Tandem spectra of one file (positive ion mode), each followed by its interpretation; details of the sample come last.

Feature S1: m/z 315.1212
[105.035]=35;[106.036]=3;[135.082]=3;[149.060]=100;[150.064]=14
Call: Likely Diethylene glycol dibenzoate, O=C(OCCOCCOC(=O)c1ccccc1)c1ccccc1 (C18H18O5, [M+H]+). A better scan would help confirm this. It comes off at 134 s.
Structure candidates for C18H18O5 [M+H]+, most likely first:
  Diethylene glycol dibenzoate, O=C(OCCOCCOC(=O)c1ccccc1)c1ccccc1 0.85
  none of these 0.15

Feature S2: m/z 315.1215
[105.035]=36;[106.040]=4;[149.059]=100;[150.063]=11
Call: Likely Diethylene glycol dibenzoate, O=C(OCCOCCOC(=O)c1ccccc1)c1ccccc1 (C18H18O5, [M+H]+). A better scan would help confirm this. It comes off at 101 s.
Structure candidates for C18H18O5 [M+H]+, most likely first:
  Diethylene glycol dibenzoate, O=C(OCCOCCOC(=O)c1ccccc1)c1ccccc1 0.83
  none of these 0.17

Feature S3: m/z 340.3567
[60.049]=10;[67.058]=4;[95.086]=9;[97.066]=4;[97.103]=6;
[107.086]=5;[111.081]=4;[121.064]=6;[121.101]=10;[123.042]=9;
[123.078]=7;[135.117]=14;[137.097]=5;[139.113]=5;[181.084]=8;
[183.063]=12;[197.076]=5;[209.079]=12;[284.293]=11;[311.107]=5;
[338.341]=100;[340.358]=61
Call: Tentative composition C22H46NO+. A better scan would help confirm this. It comes off at 585 s.

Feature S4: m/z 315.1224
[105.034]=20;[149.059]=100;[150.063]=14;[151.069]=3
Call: Fragments: 149.059 C9H9O2+, 105.034 C7H5O+. Likely Diethylene glycol dibenzoate, O=C(OCCOCCOC(=O)c1ccccc1)c1ccccc1 (C18H18O5, [M+H]+). It comes off at 198 s.
Structure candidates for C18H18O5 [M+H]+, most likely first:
  Diethylene glycol dibenzoate, O=C(OCCOCCOC(=O)c1ccccc1)c1ccccc1 0.84
  none of these 0.16

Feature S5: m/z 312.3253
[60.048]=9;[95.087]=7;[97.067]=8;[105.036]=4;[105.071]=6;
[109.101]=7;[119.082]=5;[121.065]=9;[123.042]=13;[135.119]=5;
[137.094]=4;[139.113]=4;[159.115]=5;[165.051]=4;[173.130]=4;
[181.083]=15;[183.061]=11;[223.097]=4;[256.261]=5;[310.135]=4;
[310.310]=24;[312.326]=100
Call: Tentative composition C20H42NO+. A better scan would help confirm this. It comes off at 575 s.

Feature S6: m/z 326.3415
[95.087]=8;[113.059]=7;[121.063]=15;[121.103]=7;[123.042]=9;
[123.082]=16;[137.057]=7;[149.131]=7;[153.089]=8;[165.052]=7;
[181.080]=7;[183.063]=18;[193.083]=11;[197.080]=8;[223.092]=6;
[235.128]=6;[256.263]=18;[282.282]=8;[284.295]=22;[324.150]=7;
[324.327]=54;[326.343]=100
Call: Tentative composition C21H44NO+. A better scan would help confirm this. It comes off at 560 s.

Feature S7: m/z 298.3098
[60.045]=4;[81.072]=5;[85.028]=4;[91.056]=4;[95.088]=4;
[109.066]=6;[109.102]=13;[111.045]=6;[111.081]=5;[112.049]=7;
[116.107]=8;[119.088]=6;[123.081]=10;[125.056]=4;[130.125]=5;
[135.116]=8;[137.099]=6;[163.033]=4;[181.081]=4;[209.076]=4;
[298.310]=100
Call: C19H40NO+; most likely C19H39NO as [M+H]+. No structure assigned. It comes off at 550 s.

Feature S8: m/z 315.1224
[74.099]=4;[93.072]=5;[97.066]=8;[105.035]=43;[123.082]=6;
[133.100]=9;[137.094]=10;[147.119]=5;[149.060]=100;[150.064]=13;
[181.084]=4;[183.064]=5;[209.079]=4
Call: Likely Diethylene glycol dibenzoate, O=C(OCCOCCOC(=O)c1ccccc1)c1ccccc1 (C18H18O5, [M+H]+). A better scan would help confirm this. It comes off at 293 s.
Structure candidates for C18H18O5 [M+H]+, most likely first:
  Diethylene glycol dibenzoate, O=C(OCCOCCOC(=O)c1ccccc1)c1ccccc1 0.84
  none of these 0.16

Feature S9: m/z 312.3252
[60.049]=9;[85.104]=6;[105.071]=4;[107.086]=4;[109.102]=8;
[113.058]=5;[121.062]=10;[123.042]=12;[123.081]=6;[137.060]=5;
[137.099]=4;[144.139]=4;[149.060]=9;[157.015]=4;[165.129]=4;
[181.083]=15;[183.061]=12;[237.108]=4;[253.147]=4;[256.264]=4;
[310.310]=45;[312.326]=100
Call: Tentative composition C20H42NO+. It comes off at 542 s.

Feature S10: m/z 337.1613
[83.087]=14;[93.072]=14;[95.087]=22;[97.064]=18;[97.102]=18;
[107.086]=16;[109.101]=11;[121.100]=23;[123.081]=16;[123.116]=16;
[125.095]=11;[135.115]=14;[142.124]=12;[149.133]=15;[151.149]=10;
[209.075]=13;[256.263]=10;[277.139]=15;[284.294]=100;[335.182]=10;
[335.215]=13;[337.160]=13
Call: Tentative composition C16H26NaO6+. This spectrum alone may not be enough to confirm it. It comes off at 557 s.

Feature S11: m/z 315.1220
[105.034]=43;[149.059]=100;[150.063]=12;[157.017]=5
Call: Assigned ions: 149.059 C9H9O2+, 105.034 C7H5O+. Likely Diethylene glycol dibenzoate, O=C(OCCOCCOC(=O)c1ccccc1)c1ccccc1 (C18H18O5, [M+H]+). It comes off at 229 s.
Structure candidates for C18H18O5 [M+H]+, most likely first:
  Diethylene glycol dibenzoate, O=C(OCCOCCOC(=O)c1ccccc1)c1ccccc1 0.84
  none of these 0.16

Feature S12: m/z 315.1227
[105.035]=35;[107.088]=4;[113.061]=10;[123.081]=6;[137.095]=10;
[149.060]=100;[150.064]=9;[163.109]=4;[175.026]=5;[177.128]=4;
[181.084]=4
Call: Likely Diethylene glycol dibenzoate, O=C(OCCOCCOC(=O)c1ccccc1)c1ccccc1 (C18H18O5, [M+H]+). A better scan would help confirm this. It comes off at 327 s.
Structure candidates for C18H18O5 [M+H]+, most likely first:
  Diethylene glycol dibenzoate, O=C(OCCOCCOC(=O)c1ccccc1)c1ccccc1 0.81
  none of these 0.19

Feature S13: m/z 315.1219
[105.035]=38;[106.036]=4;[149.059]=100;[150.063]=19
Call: Likely Diethylene glycol dibenzoate, O=C(OCCOCCOC(=O)c1ccccc1)c1ccccc1 (C18H18O5, [M+H]+). A better scan would help confirm this. It comes off at 165 s.
Structure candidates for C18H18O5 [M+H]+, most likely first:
  Diethylene glycol dibenzoate, O=C(OCCOCCOC(=O)c1ccccc1)c1ccccc1 0.87
  none of these 0.13

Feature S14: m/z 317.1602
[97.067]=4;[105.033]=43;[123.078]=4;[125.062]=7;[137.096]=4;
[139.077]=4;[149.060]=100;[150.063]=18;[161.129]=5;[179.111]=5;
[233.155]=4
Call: Tentative formulas, best first: C16H21N4O3+ (49% of fragment height). It comes off at 266 s.

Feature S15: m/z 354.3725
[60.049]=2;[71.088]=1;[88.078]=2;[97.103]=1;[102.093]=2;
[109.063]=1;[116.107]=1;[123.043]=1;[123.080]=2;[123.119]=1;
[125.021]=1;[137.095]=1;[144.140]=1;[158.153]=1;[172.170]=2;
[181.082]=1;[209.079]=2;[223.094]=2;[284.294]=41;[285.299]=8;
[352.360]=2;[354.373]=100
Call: Composition C23H48NO+; not identified further. A better scan would help confirm this. It comes off at 571 s.

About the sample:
Acquired on: maXis
Run type: blank
Method: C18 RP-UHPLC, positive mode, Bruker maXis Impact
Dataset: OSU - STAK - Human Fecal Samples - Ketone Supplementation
Keywords: fecal, ketone, human
Repository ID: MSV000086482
